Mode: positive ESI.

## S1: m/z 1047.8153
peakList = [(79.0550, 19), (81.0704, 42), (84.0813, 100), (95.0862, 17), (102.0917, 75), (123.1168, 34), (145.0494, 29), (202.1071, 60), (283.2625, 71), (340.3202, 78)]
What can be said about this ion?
Low-mass fragments fit 123.1168 C9H15+, 95.0862 C7H11+, 84.0813 C5H10N+, 81.0704 C6H9+, 79.0550 C6H7+. Commonly read as 84.0813 (lysine or pipecolate immonium), though other structures fit. The spectrum may be mixed. Retention 910 s. Collision energy 40.

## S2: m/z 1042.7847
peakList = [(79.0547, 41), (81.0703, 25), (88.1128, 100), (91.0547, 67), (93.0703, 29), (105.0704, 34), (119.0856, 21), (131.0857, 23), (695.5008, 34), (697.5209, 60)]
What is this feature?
Tentative composition C69H104NO6+. A better scan would help confirm this. Retention 909 s. Collision energy 40.
Fragment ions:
- 79.0547 C6H7+
- 81.0703 C6H9+
- 91.0547 C7H7+
- 93.0703 C7H9+
- 105.0704 C8H9+
- 119.0856 C9H11+
- 131.0857 C10H11+
- 697.5209 C47H69O4+

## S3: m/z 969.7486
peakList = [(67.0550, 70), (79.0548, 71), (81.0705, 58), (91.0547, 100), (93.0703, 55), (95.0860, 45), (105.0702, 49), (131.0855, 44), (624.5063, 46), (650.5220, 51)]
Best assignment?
Low-mass fragments fit 131.0855 C10H11+, 105.0702 C8H9+, 95.0860 C7H11+, 93.0703 C7H9+, 91.0547 C7H7+, 81.0705 C6H9+, 79.0548 C6H7+, 67.0550 C5H7+. Commonly read as 91.0547 (benzyl or tropylium), though other structures fit. The spectrum may be mixed. Retention 917 s. Collision energy 40.

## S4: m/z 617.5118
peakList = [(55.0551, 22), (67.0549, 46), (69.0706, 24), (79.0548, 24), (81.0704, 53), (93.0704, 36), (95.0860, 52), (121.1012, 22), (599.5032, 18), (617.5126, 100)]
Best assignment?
Tentative composition C39H69O5+. Retention 914 s. Collision energy 40.
Fragment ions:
- 55.0551 C4H7+
- 67.0549 C5H7+
- 69.0706 C5H9+
- 79.0548 C6H7+
- 81.0704 C6H9+
- 93.0704 C7H9+
- 95.0860 C7H11+
- 121.1012 C9H13+
- 599.5032 C39H67O4+ loss of H2O
- 617.5126 C39H69O5+ precursor

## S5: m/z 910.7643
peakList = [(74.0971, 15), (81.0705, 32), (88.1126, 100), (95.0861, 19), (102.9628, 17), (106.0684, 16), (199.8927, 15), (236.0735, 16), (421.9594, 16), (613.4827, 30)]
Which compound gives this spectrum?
Low-mass fragments fit 95.0861 C7H11+, 88.1126 C5H14N+, 81.0705 C6H9+, 74.0971 C4H12N+. The spectrum may be mixed. Retention 918 s. Collision energy 40.

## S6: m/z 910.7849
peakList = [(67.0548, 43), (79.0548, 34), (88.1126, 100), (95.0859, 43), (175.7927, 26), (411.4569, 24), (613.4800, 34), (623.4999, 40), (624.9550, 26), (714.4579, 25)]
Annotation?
Tentative composition C58H104NO6+. Retention 917 s. Collision energy 40.
Fragment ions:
- 67.0548 C5H7+
- 79.0548 C6H7+
- 95.0859 C7H11+
- 411.4569 C28H59O+

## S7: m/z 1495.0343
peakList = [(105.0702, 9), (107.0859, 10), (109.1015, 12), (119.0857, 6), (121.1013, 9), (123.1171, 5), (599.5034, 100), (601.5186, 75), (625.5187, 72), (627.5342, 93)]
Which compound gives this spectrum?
Tentative composition C83H150NO17P2+. Much of the strong signal is not assigned to this ion. Retention 920 s. Collision energy 40.

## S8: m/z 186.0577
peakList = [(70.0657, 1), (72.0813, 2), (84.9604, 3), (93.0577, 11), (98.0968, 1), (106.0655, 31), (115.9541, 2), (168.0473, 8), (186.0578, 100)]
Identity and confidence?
Tentative composition C8H12NO2S+. The call may need more than this one scan. Retention 909 s. Collision energy 40.
Fragment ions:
- 72.0813 C4H10N+ loss of C4H2O2S
- 93.0577 C6H7N+•
- 98.0968 C6H12N+ loss of C2O2S
- 106.0655 C7H8N+ loss of CH4O2S
- 168.0473 C8H10NOS+ loss of H2O
- 186.0578 C8H12NO2S+ precursor

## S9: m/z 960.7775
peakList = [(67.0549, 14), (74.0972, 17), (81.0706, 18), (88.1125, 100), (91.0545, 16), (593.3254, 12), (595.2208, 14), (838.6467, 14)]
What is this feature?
Low-mass fragments fit 91.0545 C7H7+, 88.1125 C5H14N+, 81.0706 C6H9+, 74.0972 C4H12N+, 67.0549 C5H7+. Commonly read as 91.0545 (benzyl or tropylium), though other structures fit. The spectrum may be mixed. Retention 914 s. Collision energy 40.

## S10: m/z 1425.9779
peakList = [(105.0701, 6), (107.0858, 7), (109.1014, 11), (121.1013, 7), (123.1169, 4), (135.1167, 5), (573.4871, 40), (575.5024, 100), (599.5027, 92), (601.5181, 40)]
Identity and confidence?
The ion is C79H143O17P2+. Much of the strong signal is not assigned to this ion. Retention 913 s. Collision energy 40.

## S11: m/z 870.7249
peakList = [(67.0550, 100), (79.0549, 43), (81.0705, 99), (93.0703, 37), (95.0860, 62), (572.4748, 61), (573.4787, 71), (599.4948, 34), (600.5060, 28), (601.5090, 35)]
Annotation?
Low-mass fragments fit 95.0860 C7H11+, 93.0703 C7H9+, 81.0705 C6H9+, 79.0549 C6H7+, 67.0550 C5H7+. The spectrum may be mixed. Retention 918 s. Collision energy 40.

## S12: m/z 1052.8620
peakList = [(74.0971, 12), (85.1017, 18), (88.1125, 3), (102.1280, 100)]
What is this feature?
Low-mass fragments fit 102.1280 C6H16N+, 85.1017 C6H13+, 74.0971 C4H12N+. Retention 916 s. Collision energy 40.

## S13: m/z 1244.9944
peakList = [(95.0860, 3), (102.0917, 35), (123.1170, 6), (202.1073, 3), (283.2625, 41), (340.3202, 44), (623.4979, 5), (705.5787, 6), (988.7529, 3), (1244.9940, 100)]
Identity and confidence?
Low-mass fragments fit 123.1170 C9H15+, 95.0860 C7H11+. Retention 916 s. Collision energy 40.

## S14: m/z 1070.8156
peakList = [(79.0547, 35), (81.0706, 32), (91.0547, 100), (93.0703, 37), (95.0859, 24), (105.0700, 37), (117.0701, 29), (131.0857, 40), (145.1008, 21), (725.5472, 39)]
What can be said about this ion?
Low-mass fragments fit 131.0857 C10H11+, 117.0701 C9H9+, 105.0700 C8H9+, 95.0859 C7H11+, 93.0703 C7H9+, 91.0547 C7H7+, 81.0706 C6H9+, 79.0547 C6H7+. Commonly read as 91.0547 (benzyl or tropylium), though other structures fit. Retention 914 s. Collision energy 40.

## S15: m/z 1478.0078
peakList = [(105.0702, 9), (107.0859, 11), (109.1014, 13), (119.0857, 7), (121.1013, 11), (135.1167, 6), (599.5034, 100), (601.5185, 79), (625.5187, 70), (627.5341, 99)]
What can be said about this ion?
The ion is C83H147O17P2+. Much of the strong signal is not assigned to this ion. Retention 920 s. Collision energy 40.

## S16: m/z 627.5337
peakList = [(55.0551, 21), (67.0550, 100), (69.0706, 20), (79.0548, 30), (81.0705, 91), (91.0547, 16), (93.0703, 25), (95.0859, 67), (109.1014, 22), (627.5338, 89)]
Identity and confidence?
Ion C41H71O4+, likely [M+H-H2O]+ of C41H72O5; structure open. Class: Glycerolipids. Retention 913 s. Collision energy 40.
Fragment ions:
- 55.0551 C4H7+
- 67.0550 C5H7+
- 69.0706 C5H9+
- 79.0548 C6H7+
- 81.0705 C6H9+
- 91.0547 C7H7+
- 93.0703 C7H9+
- 95.0859 C7H11+
- 109.1014 C8H13+
- 627.5338 C41H71O4+ precursor

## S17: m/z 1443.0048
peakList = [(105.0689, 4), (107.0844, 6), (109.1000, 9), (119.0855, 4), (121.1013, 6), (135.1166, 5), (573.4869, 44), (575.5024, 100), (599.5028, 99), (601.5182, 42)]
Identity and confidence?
Tentative composition C79H146NO17P2+. Much of the strong signal is not assigned to this ion. Retention 913 s. Collision energy 40.

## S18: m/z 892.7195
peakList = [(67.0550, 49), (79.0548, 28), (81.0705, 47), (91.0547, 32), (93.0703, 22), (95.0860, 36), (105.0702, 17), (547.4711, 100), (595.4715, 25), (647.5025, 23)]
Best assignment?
Low-mass fragments fit 105.0702 C8H9+, 95.0860 C7H11+, 93.0703 C7H9+, 91.0547 C7H7+, 81.0705 C6H9+, 79.0548 C6H7+, 67.0550 C5H7+. Commonly read as 91.0547 (benzyl or tropylium), though other structures fit. The spectrum may be mixed. Retention 917 s. Collision energy 40.

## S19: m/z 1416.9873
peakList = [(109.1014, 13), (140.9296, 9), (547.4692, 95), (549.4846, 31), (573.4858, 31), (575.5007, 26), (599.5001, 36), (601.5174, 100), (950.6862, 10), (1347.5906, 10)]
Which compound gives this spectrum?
Tentative composition C77H144NO17P2+. Much of the strong signal is not assigned to this ion. Retention 914 s. Collision energy 40.

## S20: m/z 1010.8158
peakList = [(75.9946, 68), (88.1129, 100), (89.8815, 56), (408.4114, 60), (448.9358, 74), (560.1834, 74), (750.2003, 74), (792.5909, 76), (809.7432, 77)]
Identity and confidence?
Tentative composition C66H108NO6+. A better scan would help confirm this. Much of the strong signal is not assigned to this ion. Retention 917 s. Collision energy 40.

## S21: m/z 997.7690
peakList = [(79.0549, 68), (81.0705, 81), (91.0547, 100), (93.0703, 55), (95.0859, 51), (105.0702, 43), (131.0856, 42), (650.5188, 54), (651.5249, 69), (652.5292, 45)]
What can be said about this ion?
Low-mass fragments fit 131.0856 C10H11+, 105.0702 C8H9+, 95.0859 C7H11+, 93.0703 C7H9+, 91.0547 C7H7+, 81.0705 C6H9+, 79.0549 C6H7+. Commonly read as 91.0547 (benzyl or tropylium), though other structures fit. The spectrum may be mixed. Retention 916 s. Collision energy 40.

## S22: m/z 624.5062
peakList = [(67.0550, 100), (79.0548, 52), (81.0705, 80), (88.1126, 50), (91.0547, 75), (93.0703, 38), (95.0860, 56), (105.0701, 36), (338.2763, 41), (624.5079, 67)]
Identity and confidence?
Tentative composition C41H67O4+. Retention 910 s. Collision energy 40.

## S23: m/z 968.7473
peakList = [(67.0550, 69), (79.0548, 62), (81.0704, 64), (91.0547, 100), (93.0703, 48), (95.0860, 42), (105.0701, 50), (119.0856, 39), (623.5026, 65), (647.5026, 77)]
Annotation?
Low-mass fragments fit 119.0856 C9H11+, 105.0701 C8H9+, 95.0860 C7H11+, 93.0703 C7H9+, 91.0547 C7H7+, 81.0704 C6H9+, 79.0548 C6H7+, 67.0550 C5H7+. Commonly read as 91.0547 (benzyl or tropylium), though other structures fit. The spectrum may be mixed. Retention 915 s. Collision energy 40.

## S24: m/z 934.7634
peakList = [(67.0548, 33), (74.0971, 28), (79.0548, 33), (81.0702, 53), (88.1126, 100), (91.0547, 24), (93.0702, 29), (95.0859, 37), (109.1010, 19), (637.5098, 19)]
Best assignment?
Low-mass fragments fit 109.1010 C8H13+, 95.0859 C7H11+, 93.0702 C7H9+, 91.0547 C7H7+, 88.1126 C5H14N+, 81.0702 C6H9+, 79.0548 C6H7+, 74.0971 C4H12N+, 67.0548 C5H7+. Commonly read as 91.0547 (benzyl or tropylium), though other structures fit. The spectrum may be mixed. Retention 918 s. Collision energy 40.

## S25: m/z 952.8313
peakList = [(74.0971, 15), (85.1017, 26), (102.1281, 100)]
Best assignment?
Tentative composition C61H110NO6+. Retention 918 s. Collision energy 40.
Fragment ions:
- 85.1017 C6H13+

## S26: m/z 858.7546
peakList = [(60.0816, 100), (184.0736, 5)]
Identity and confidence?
Tentative composition C54H100NO6+. The call may need more than this one scan. Retention 911 s. Collision energy 40.

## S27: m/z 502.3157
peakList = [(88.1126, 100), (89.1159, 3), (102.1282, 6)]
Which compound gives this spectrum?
Tentative composition C29H44NO6+. The call may need more than this one scan. Retention 912 s. Collision energy 40.

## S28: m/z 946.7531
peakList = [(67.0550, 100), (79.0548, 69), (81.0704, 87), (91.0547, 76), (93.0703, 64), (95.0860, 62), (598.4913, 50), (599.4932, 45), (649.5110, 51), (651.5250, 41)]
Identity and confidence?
Low-mass fragments fit 95.0860 C7H11+, 93.0703 C7H9+, 91.0547 C7H7+, 81.0704 C6H9+, 79.0548 C6H7+, 67.0550 C5H7+. Commonly read as 91.0547 (benzyl or tropylium), though other structures fit. The spectrum may be mixed. Retention 914 s. Collision energy 40.

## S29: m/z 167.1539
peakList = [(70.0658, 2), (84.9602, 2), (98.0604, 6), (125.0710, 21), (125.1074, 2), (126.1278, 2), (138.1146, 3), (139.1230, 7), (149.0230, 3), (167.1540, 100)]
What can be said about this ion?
Tentative composition C10H19N2+. Retention 918 s. Collision energy 40.

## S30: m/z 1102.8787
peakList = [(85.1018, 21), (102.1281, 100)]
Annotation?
Low-mass fragments fit 102.1281 C6H16N+, 85.1018 C6H13+. Retention 910 s. Collision energy 40.

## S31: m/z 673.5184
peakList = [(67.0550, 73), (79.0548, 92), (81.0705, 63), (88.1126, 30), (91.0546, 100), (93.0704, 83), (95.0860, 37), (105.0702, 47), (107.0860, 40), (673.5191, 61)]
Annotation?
Tentative composition C45H69O4+. Retention 910 s. Collision energy 40.
Fragment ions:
- 67.0550 C5H7+
- 79.0548 C6H7+
- 81.0705 C6H9+
- 91.0546 C7H7+
- 93.0704 C7H9+
- 95.0860 C7H11+
- 105.0702 C8H9+
- 107.0860 C8H11+
- 673.5191 C45H69O4+ precursor

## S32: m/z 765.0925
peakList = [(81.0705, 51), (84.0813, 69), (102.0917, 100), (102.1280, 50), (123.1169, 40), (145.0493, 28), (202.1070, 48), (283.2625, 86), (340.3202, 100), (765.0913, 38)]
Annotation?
Low-mass fragments fit 123.1169 C9H15+, 102.1280 C6H16N+, 84.0813 C5H10N+, 81.0705 C6H9+. Commonly read as 84.0813 (lysine or pipecolate immonium), though other structures fit. The spectrum may be mixed. Retention 912 s. Collision energy 40.

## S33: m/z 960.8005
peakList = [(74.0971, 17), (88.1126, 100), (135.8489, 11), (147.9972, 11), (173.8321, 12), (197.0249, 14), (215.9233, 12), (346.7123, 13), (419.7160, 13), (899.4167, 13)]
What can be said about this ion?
Tentative composition C62H106NO6+. Retention 913 s. Collision energy 40.

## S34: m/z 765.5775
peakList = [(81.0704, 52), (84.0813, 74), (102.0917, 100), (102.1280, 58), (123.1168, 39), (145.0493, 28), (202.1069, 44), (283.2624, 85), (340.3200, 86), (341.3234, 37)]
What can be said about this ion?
Low-mass fragments fit 123.1168 C9H15+, 102.1280 C6H16N+, 84.0813 C5H10N+, 81.0704 C6H9+. Commonly read as 84.0813 (lysine or pipecolate immonium), though other structures fit. The spectrum may be mixed. Retention 912 s. Collision energy 40.

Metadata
Organism: Mus musculus
MS platform: Thermo Q Exactive Plus Orbitrap
Sample: treatment: sham surgery (control); material: heart; genotype: Fgf21 floxed control (wild type); method: positive ion mode, reversed phase C18; time: 3 days post-surgery; chromatography: Reversed phase; ACQUITY UPLC CSH C18 (100 x 2.1mm,1.7um)
Data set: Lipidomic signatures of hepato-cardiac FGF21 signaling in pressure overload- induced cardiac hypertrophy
